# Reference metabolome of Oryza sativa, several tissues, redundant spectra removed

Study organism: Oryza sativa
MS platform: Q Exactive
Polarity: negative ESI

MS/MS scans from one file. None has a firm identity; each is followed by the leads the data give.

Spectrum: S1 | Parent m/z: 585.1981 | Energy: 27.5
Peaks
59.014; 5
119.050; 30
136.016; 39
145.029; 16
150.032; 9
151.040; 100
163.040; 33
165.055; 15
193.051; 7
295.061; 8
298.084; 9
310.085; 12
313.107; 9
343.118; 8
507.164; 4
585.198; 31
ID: Formula candidates: C30H33O12- 0.85. If right, neutral C30H34O12, [M-H]-. If C30H33O12-: fragment formulas: 343.118 C19H19O6-, 313.107 C18H17O5-, 295.061 C17H11O5-, 193.051 C10H9O4-, 165.055 C9H9O3-, 163.040 C9H7O3-, 151.040 C8H7O3-, 145.029 C9H5O2-, 119.050 C8H7O-, 59.014 C2H3O2-.

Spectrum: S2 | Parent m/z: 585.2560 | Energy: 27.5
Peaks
59.014; 27 = C2H3O2-
71.014; 37 = C3H3O2-
73.029; 16 = C3H5O2-
83.014; 9 = C4H3O2-
85.029; 21 = C4H5O2-
99.009; 5 = C4H3O3-
101.024; 44 = C4H5O3-
113.024; 21 = C5H5O3-
161.046; 9 = C6H9O5-
289.181; 5 = C18H25O3-
451.232; 10 = C24H35O8-
481.245; 100 = C25H37O9-
525.234; 23 = C26H37O11-
585.262; 15 = precursor
ID: Ion formula probably C28H41O13-. Estimated probability 0.80.

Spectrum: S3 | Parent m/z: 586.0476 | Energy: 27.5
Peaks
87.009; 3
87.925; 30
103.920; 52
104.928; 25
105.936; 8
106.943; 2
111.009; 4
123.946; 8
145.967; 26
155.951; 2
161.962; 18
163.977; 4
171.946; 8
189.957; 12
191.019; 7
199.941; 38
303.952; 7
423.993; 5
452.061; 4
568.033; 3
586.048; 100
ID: Reads as inorganic or metal-containing ion. Estimated probability 0.80.

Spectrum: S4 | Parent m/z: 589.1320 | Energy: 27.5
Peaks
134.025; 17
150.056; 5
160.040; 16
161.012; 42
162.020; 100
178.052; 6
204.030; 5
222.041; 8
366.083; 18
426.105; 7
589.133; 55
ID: Formula candidates: C26H25N2O14- 0.32.

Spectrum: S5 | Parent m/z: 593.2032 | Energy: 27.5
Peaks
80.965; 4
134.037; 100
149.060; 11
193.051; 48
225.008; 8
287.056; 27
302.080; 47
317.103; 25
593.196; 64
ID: Formula candidates: C33H29N4O7- 0.09.

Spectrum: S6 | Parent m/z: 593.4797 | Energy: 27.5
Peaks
239.202; 100 = C15H27O2-
ID: Ion formula probably C36H65O6-. Estimated probability 0.60.

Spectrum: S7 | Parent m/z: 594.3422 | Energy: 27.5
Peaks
59.014; 15 = C2H3O2-
78.959; 16 = O3P-
152.996; 14 = C3H6O5P-
168.043; 5 = C4H11NO4P-
171.103; 30 = C9H15O3-
224.070; 11 = C7H15NO5P-
277.218; 37 = C18H29O2-
278.220; 7
295.228; 28 = C18H31O3-
520.305; 100 = C25H47NO8P-
ID: Tentatively the lipid LPC 18:2;O (C26H50NO8P, [M+CH3COO]-). Estimated probability 0.82.

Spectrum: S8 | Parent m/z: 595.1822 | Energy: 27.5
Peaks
119.050; 19 = C8H7O-
138.032; 20 = C7H6O3-•
153.056; 13 = C8H9O3-
163.040; 19 = C9H7O3-
191.035; 11 = C10H7O4-
205.051; 19 = C11H9O4-
232.038; 11 = C12H8O5-•
233.046; 10 = C12H9O5-
247.061; 10 = C13H11O5-
352.059; 4
355.082; 9 = C19H15O7-
367.082; 11 = C20H15O7-
371.076; 20
385.092; 11 = C20H17O8-
386.101; 15 = C20H18O8-•
401.124; 58 = C21H21O8-
413.123; 19 = C22H21O8-
431.134; 100 = C22H23O9-
595.178; 24 = precursor
ID: Ion formula probably C31H31O12-. Estimated probability 0.53.

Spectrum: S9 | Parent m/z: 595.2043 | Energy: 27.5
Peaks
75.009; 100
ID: Fragments with one fitting formula: 75.009 C2H3O3-. Formula candidates: C29H31N4O10- 0.13.

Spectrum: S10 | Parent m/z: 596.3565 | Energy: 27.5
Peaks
59.014; 5 = C2H3O2-
75.009; 100 = C2H3O3-
224.070; 5 = C7H15NO5P-
281.248; 16 = C18H33O2-
297.243; 32 = C18H33O3-
506.323; 20 = C25H49NO7P-
522.320; 23 = C25H49NO8P-
596.357; 11 = precursor
ID: Ion formula probably C28H55NO10P-. Estimated probability 0.74.

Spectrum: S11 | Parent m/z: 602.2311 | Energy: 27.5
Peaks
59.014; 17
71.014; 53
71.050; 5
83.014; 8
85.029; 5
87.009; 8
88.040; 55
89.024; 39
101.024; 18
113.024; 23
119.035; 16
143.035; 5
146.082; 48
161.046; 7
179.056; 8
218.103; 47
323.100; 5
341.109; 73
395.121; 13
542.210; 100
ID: Losses from the precursor: C2H4O2 to 542.210. Fragments with one fitting formula: 146.082 C6H12NO3-, 113.024 C5H5O3-, 101.024 C4H5O3-, 89.024 C3H5O3-, 88.040 C3H6NO2-, 87.009 C3H3O3-, 83.014 C4H3O2-, 71.050 C4H7O-, 71.014 C3H3O2-, 59.014 C2H3O2-.

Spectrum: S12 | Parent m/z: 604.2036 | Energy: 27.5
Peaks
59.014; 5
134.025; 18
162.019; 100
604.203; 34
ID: Formula candidates: C29H34NO13- 0.85. If right, neutral C29H35NO13, [M-H]-. If C29H34NO13-: main product ions: 134.025 C7H4NO2-, 59.014 C2H3O2-.

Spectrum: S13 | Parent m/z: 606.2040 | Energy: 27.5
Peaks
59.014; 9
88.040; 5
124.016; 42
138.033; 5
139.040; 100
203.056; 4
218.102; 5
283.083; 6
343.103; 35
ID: Formula candidates: C25H36NO16- 0.86. If right, neutral C25H37NO16, [M-H]-. If C25H36NO16-: peaks explained: 343.103 C15H19O9-, 283.083 C13H15O7-, 203.056 C8H11O6-, 139.040 C7H7O3-, 88.040 C3H6NO2-, 59.014 C2H3O2-.

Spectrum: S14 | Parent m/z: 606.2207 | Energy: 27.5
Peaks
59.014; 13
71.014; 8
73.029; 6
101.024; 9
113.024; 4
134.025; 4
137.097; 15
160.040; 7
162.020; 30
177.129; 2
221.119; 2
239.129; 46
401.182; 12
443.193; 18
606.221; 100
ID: Fragments with one fitting formula: 137.097 C9H13O-, 113.024 C5H5O3-, 101.024 C4H5O3-, 73.029 C3H5O2-, 71.014 C3H3O2-, 59.014 C2H3O2-. Formula candidates: C29H36NO13- 0.26.

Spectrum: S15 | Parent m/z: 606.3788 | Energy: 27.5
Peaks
59.014; 12 = C2H3O2-
78.959; 9 = O3P-
224.070; 10 = C7H15NO5P-
255.233; 7 = C16H31O2-
307.265; 100 = C20H35O2-
532.342; 70 = C27H51NO7P-
606.381; 9 = precursor
ID: Tentatively the lipid LPC 20:2 (C28H54NO7P, [M+CH3COO]-). Estimated probability 0.67.

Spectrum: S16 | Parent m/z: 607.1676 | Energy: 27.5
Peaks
284.033; 37 = C15H8O6-•
299.056; 100 = C16H11O6-
607.167; 14 = precursor
ID: [M-H]- of C28H32O15; a weak lead is Diosmin, COc1ccc(-c2cc(=O)c3c(O)cc(OC4OC(COC5OC(C)C(O)C(O)C5O)C(O)C(O)C4O)cc3o2)cc1O or something close to it. Likely class: Flavonoids. Estimated probability 0.64.
Structure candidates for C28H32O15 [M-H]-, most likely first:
- Diosmin, COc1ccc(-c2cc(=O)c3c(O)cc(OC4OC(COC5OC(C)C(O)C(O)C5O)C(O)C(O)C4O)cc3o2)cc1O, p=0.27
- COc1ccc(-c2oc3cc(OC4OC(CO)C(O)C(O)C4OC4OC(C)C(O)C(O)C4O)cc(O)c3c(=O)c2O)cc1, p=0.03
- not listed, p=0.70
